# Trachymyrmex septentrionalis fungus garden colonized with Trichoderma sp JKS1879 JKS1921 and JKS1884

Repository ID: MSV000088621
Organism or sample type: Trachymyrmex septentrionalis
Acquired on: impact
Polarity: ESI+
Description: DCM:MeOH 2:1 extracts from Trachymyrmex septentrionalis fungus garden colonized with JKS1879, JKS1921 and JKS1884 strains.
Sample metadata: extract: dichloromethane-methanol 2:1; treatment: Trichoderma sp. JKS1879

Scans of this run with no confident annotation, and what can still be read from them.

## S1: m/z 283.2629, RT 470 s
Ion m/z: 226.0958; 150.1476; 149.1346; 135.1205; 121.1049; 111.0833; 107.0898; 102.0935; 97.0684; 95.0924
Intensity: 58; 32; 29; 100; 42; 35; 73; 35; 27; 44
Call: Ion C18H35O2+, likely [M+H]+ of C18H34O2; structure open. Some main peaks are unassigned, so the spectrum may be mixed.

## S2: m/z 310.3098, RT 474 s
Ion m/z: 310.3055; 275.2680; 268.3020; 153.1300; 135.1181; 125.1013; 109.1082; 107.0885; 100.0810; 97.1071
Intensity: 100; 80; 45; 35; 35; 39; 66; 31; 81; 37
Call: Precursor loses C2H2O to 268.3020.

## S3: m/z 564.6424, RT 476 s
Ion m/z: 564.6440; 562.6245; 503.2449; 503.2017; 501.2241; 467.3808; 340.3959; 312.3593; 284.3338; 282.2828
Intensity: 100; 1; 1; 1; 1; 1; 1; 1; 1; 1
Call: Ion formula probably C39H82N+. A better scan would help confirm this.

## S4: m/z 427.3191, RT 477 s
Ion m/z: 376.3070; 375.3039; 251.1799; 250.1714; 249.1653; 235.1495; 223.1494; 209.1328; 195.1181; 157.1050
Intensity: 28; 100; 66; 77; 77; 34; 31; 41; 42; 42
label: -; -; C19H23+; C19H22+•; -; -; C17H19+; C16H17+; C15H15+; -
Call: Ion formula probably C28H43O3+.

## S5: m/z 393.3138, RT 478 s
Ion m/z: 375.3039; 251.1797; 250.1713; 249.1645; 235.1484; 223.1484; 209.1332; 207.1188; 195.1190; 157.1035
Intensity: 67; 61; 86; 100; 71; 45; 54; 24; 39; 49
label: C28H39+ loss of H2O; C19H23+; C19H22+•; C19H21+; C18H19+; C17H19+; C16H17+; C16H15+; C15H15+; -
Call: Ion formula probably C28H41O+.

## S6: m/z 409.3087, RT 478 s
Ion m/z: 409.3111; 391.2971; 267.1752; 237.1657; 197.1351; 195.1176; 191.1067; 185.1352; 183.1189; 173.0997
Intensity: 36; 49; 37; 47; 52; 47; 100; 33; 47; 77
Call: Ion formula probably C28H41O2+. A better scan would help confirm this.

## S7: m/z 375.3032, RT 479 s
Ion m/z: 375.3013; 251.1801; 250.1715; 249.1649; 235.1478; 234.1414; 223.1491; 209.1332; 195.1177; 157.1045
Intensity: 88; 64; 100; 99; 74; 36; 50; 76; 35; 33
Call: Ranked ion formulas (unconfirmed): C28H39+ (79% of fragment height). Assuming C28H39+: fragment formulas: 251.1801 C19H23+, 249.1649 C19H21+, 235.1478 C18H19+, 223.1491 C17H19+, 209.1332 C16H17+, 195.1177 C15H15+.

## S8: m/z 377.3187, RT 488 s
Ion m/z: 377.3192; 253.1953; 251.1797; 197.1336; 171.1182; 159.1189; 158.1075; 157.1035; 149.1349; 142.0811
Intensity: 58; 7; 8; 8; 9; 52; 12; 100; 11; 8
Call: Ion formula probably C28H41+. This ion alone may not settle the call.

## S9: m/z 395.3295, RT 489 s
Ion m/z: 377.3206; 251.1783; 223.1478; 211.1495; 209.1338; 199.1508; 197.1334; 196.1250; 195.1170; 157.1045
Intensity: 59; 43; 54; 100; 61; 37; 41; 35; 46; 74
label: C28H41+ loss of H2O; -; C17H19+; C16H19+; C16H17+; C15H19+; C15H17+; C15H16+•; C15H15+; -
Call: Composition C28H43O+; not identified further. A better scan would help confirm this.
Structure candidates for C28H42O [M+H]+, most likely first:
  dehydroergosterol, CC(C)C(C)C=CC(C)C1CCC2C3=CC=C4CC(O)CCC4(C)C3=CCC21C 0.17
  24-methylcholesta-5,7,14,22-tetraen-3beta-ol, CC(C)C(C)C=CC(C)C1CC=C2C3=CC=C4CC(O)CCC4(C)C3CCC21C 0.06
  CC(C)C(C)C=CC(C)C1CCC2C3=CC(O)C45CC4CCC5(C)C3=CCC21C 0.04
  Ergosta-4,6,8,22E-tetraen-11beta-OL, CC(C)C(C)C=CC(C)C1CCC2C3=C(C(O)CC21C)C1(C)CCCC=C1C=C3 0.04
  none of these 0.69

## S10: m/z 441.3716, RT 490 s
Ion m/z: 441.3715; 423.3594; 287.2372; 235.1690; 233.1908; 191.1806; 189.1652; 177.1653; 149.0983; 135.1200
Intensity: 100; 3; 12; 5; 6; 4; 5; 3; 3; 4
label: precursor; -; C20H31O+; C15H23O2+; C16H25O+; C14H23+; C14H21+; C13H21+; -; -
Call: Ion C30H49O2+, likely [M+H]+ of C30H48O2; structure open. A better scan would help confirm this.
Structure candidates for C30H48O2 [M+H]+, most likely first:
  11-oxo-alpha-amyrin, CC1CCC2(C)CCC3(C)C(=CC(=O)C4C5(C)CCC(O)C(C)(C)C5CCC43C)C2C1C 0.30
  11-oxo-beta-amyrin, CC1(C)CCC2(C)CCC3(C)C(=CC(=O)C4C5(C)CCC(O)C(C)(C)C5CCC43C)C2C1 0.15
  none of these 0.55

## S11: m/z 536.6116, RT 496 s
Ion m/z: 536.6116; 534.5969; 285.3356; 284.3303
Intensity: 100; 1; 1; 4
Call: Composition C37H78N+; not identified further. A better scan would help confirm this.

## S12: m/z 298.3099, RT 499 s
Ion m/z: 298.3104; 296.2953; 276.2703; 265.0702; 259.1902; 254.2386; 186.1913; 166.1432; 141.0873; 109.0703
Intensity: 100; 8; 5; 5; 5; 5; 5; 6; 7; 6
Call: Ion formula probably C19H40NO+.

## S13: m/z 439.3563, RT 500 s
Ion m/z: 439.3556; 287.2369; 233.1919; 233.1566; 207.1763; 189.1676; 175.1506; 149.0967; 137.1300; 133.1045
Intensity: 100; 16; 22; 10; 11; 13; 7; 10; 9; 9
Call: Ion formula probably C30H47O2+. A better scan would help confirm this.

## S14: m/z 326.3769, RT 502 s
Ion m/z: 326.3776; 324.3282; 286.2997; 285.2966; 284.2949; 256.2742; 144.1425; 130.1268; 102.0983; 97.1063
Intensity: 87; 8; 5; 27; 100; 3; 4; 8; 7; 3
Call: Ion formula probably C22H48N+. A better scan would help confirm this.

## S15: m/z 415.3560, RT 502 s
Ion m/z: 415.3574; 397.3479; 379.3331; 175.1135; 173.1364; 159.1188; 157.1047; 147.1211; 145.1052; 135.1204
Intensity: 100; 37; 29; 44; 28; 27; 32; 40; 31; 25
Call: Composition C28H47O2+; not identified further. A better scan would help confirm this. Some main peaks are unassigned, so the spectrum may be mixed.

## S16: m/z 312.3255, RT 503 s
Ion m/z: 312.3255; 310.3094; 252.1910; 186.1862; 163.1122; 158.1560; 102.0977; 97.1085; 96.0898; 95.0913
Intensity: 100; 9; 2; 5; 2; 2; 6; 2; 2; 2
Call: Ion formula probably C20H42NO+.

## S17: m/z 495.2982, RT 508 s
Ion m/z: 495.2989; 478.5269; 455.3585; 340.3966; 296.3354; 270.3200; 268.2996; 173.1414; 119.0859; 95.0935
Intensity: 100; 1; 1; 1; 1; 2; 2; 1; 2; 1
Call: Ion formula probably C33H39N2O2+. A better scan would help confirm this.

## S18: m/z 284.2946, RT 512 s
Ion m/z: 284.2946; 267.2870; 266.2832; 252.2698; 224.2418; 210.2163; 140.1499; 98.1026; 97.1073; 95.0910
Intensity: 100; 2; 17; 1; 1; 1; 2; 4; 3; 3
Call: Composition C18H38NO+; not identified further. A better scan would help confirm this.

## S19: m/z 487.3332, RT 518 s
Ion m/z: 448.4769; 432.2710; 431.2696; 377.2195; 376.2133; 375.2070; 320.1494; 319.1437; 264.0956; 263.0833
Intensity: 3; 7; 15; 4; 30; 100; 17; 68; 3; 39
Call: Ion formula probably C30H48O3P+. A better scan would help confirm this.

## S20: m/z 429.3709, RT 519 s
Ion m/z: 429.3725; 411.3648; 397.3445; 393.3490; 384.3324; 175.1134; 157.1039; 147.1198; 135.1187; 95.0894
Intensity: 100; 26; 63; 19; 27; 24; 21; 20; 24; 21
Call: Ion C29H49O2+, likely [M+H]+ of C29H48O2; structure open.

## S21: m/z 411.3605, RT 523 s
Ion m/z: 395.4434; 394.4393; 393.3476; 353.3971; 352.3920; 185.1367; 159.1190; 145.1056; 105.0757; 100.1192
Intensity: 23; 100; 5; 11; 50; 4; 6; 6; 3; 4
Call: Ion formula probably C29H47O+. A better scan would help confirm this. Some main peaks are unassigned, so the spectrum may be mixed.

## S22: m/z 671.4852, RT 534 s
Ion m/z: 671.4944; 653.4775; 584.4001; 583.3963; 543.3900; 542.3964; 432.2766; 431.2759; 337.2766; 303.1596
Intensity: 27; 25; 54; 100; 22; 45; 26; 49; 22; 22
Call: Precursor loses H2O to 653.4775.

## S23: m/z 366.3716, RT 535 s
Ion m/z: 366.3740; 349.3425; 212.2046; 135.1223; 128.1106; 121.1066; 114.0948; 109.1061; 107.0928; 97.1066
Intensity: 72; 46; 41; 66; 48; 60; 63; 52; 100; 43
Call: Unassigned.

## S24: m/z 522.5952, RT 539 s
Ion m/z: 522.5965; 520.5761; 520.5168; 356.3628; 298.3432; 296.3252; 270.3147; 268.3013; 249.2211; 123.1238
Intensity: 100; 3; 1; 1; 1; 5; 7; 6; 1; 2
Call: Ion formula probably C36H76N+.

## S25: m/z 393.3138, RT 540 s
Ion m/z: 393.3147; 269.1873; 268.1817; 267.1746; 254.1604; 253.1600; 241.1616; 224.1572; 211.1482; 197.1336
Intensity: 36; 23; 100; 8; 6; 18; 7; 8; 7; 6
label: precursor; -; C19H24O+•; C19H23O+; -; C18H21O+; C17H21O+; -; C16H19+; C15H17+
Call: Ion formula probably C28H41O+. A better scan would help confirm this.
Structure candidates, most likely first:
  Ergosta-4,6,8(14),22-tetraen-3-one, CC(C)C(C)C=CC(C)C1CCC2=C3C=CC4=CC(=O)CCC4(C)C3CCC21C as [M+H]+ 0.18
  Ergosterol peroxide, CC(C)C(C)C=CC(C)C1CCC2C1(C)CCC1C23C=CC2(CC(O)CCC12C)OO3 as [M+H-2H2O]+ 0.15
  none of these 0.67

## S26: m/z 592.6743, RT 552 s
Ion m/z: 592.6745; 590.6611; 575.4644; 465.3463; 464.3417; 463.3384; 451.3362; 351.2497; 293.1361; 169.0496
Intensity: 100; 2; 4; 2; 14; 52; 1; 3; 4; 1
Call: Ion formula probably C41H86N+.

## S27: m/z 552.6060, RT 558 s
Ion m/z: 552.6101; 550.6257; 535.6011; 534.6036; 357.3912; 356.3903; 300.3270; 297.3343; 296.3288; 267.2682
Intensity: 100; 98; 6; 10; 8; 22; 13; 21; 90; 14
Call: Ion formula probably C37H78NO+.

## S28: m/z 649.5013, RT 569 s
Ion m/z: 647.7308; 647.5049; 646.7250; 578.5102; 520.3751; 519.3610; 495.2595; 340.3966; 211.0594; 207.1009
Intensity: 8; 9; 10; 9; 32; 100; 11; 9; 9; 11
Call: Ion formula probably C37H70NaO7+. A better scan would help confirm this.

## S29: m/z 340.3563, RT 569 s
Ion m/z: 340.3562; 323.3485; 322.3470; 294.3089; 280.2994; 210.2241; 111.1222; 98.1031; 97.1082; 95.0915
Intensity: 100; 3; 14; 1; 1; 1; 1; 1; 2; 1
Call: Precursor loses H2O to 322.3470. Ranked ion formulas (unconfirmed): C22H46NO+ (33% of fragment height). The first would be C22H45NO as [M+H]+. Assuming C22H46NO+: main product ions: 322.3470 C22H44N+, 280.2994 C19H38N+, 210.2241 C14H28N+.

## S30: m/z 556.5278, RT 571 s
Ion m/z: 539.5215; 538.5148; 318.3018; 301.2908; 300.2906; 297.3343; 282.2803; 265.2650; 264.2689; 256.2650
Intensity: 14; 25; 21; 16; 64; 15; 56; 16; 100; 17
label: -; -; C18H40NO3+; C22H37+; C18H38NO2+; -; C18H36NO+; -; C18H34N+; C16H34NO+
Call: Likely the lipid Cer 34:0;O3 (C34H69NO4, [M+H]+).
